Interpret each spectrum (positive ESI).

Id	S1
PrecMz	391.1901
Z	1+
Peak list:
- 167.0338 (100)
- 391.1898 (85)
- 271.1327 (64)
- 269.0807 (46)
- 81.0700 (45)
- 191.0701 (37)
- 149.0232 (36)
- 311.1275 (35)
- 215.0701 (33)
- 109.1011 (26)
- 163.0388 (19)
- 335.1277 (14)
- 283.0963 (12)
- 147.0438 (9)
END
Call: Tentative composition C25H27O4+. Confidence 0.84. Retention time: 6.0 min.
Peak assignments: 81.0700 C6H9+; 109.1011 C8H13+; 147.0438 C9H7O2+; 149.0232 C8H5O3+; 163.0388 C9H7O3+; 167.0338 C8H7O4+; 191.0701 C11H11O3+; 215.0701 C13H11O3+ loss of C12H16O; 269.0807 C16H13O4+ loss of C9H14; 271.1327 C17H19O3+ loss of C8H8O; 283.0963 C17H15O4+ loss of C8H12; 311.1275 C19H19O4+ loss of C6H8; 335.1277 C21H19O4+ loss of C4H8; 391.1898 precursor

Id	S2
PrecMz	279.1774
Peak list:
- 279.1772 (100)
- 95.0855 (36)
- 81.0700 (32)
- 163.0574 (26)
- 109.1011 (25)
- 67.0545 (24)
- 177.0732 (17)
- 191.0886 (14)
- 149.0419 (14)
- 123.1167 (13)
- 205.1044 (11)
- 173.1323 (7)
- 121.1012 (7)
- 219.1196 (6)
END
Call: Tentative composition C17H27OS+. Confidence 0.81. Retention time: 6.2 min.
Peak assignments: 67.0545 C5H7+; 81.0700 C6H9+ loss of C11H18OS; 95.0855 C7H11+ loss of C10H16OS; 109.1011 C8H13+ loss of C9H14OS; 123.1167 C9H15+ loss of C8H12OS; 149.0419 C9H9S+ loss of C8H18O; 163.0574 C10H11S+ loss of C7H16O; 173.1323 C13H17+ loss of C4H10OS; 177.0732 C11H13S+ loss of C6H14O; 191.0886 C12H15S+ loss of C5H12O; 205.1044 C13H17S+ loss of C4H10O; 219.1196 C14H19S+ loss of C3H8O; 279.1772 precursor

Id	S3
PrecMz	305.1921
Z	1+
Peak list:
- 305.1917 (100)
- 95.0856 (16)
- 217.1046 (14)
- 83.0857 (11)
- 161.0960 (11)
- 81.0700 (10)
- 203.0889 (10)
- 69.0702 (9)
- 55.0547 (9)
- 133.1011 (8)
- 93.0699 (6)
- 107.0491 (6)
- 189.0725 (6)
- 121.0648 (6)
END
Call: Low-mass fragments fit 121.0648 C8H9O+, 107.0491 C7H7O+, 95.0856 C7H11+, 93.0699 C7H9+, 83.0857 C6H11+, 81.0700 C6H9+, 69.0702 C5H9+. Formula: undetermined. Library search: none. Retention time: 6.5 min.

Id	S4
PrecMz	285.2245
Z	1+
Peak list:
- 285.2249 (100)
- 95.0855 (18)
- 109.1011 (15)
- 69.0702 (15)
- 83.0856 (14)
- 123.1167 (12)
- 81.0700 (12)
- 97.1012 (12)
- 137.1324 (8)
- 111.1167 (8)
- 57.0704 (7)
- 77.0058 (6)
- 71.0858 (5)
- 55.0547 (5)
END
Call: Low-mass fragments fit 137.1324 C10H17+, 123.1167 C9H15+, 111.1167 C8H15+, 109.1011 C8H13+, 97.1012 C7H13+, 95.0855 C7H11+, 83.0856 C6H11+, 81.0700 C6H9+, 71.0858 C5H11+, 69.0702 C5H9+, 57.0704 C4H9+. Ranked ion formulas (unconfirmed): C17H33OS+, score 0.45. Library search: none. Retention time: 6.6 min.

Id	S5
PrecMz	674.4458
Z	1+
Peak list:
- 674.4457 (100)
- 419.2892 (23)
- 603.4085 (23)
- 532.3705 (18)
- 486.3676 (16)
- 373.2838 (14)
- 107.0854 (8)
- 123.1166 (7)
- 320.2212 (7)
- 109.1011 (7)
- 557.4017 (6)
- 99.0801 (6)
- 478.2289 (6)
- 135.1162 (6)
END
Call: Low-mass fragments fit 123.1166 C9H15+, 109.1011 C8H13+, 107.0854 C8H11+, 99.0801 C6H11O+. Formula: undetermined. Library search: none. Retention time: 6.8 min.

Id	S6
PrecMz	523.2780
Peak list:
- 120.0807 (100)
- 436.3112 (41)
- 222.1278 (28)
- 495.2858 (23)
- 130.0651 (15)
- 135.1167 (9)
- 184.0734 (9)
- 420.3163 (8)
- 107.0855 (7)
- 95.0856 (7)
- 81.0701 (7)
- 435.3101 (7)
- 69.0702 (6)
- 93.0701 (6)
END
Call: Low-mass fragments fit 130.0651 C9H8N+, 120.0807 C8H10N+, 107.0855 C8H11+, 95.0856 C7H11+, 93.0701 C7H9+, 81.0701 C6H9+, 69.0702 C5H9+. Formula: undetermined. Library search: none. Retention time: 6.8 min.

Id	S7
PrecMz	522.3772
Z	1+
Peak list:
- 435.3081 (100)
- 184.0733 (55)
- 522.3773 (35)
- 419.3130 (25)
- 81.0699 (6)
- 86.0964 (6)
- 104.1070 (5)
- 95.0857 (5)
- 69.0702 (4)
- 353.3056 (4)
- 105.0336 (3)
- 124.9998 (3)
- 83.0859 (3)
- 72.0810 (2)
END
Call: Low-mass fragments fit 104.1070 C5H14NO+, 86.0964 C5H12N+, 81.0699 C6H9+. Formula: undetermined. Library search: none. Retention time: 6.8 min.

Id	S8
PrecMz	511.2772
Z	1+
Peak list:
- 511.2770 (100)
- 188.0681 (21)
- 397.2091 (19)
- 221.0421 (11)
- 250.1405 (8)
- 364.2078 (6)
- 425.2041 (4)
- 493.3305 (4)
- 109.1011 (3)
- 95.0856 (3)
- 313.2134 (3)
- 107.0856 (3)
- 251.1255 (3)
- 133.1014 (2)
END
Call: Low-mass fragments fit 109.1011 C8H13+, 107.0856 C8H11+, 95.0856 C7H11+. Formula: undetermined. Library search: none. Retention time: 6.9 min.

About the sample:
Source given for the study: environmental samples
Mass spectrometer: Q Exactive
Study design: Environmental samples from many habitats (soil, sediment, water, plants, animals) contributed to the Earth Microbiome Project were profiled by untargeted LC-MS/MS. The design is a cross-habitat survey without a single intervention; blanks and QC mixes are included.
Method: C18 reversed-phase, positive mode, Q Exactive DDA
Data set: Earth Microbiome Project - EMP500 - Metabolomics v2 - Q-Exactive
